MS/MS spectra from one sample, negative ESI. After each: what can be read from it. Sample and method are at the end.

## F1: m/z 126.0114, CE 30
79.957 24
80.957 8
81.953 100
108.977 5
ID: Likely inorganic or metal-containing ion. The spectrum may be mixed. Retention time: 4.0 min.

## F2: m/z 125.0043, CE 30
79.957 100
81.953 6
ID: Likely inorganic or metal-containing ion. The spectrum may be mixed. Retention time: 4.1 min.

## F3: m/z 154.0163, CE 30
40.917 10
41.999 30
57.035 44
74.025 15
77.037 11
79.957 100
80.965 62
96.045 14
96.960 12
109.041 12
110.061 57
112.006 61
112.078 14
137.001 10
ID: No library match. No formula scored well. Losses from the precursor: C2H2O to 112.006. Small ions: 74.025 C2H4NO2-, 57.035 C3H5O-. Often a marker: 74.025 (glycinate); isomers are possible. Retention time: 4.1 min.

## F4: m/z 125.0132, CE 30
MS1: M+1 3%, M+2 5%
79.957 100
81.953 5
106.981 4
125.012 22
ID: Likely inorganic or metal-containing ion. Retention time: 4.1 min.

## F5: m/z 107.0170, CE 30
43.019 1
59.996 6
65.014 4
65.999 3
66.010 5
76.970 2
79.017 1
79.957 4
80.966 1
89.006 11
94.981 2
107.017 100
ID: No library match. No formula scored well. Losses from the precursor: H2O to 89.006. Small ions: 43.019 C2H3O-. The spectrum may be mixed. Retention time: 4.1 min.

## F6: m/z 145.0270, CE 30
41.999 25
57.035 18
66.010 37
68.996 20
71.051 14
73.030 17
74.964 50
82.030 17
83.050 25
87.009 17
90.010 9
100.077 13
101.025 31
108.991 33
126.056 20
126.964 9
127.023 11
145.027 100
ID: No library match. No formula scored well. Small ions: 101.025 C4H5O3-, 87.009 C3H3O3-, 82.030 C4H4NO-, 73.030 C3H5O2-, 57.035 C3H5O-. The spectrum may be mixed. Retention time: 4.1 min.

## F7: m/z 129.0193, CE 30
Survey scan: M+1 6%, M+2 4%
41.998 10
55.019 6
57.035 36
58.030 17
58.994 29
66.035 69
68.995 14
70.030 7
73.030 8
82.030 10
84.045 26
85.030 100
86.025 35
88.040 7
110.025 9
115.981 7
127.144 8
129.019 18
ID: The ion is C5H5O4-. Retention time: 4.1 min.

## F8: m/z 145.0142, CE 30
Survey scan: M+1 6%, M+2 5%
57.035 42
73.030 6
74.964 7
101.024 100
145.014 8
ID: Likely Alpha-ketoglutaric acid, O=C(O)CCC(=O)C(=O)O (C5H6O5, [M-H]-). Retention time: 4.2 min.
Fragment ions: 57.035 C3H5O- (C2O4 lost); 73.030 C3H5O2- (C2O3 lost); 101.024 C4H5O3- (CO2 lost); 145.014 C5H5O5- (precursor)
Structure candidates for C5H6O5 [M-H]-, most likely first: Alpha-ketoglutaric acid, O=C(O)CCC(=O)C(=O)O (0.70); other (0.30)

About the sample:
Mass spectrometer: Thermo Orbitrap Exploris 120
Sample: run type: pooled QC; chromatography: HILIC; ACQUITY UPLC BEH Amide (150 x 2.1 mm, 1.7 μm); material: Tumor cells
Dataset: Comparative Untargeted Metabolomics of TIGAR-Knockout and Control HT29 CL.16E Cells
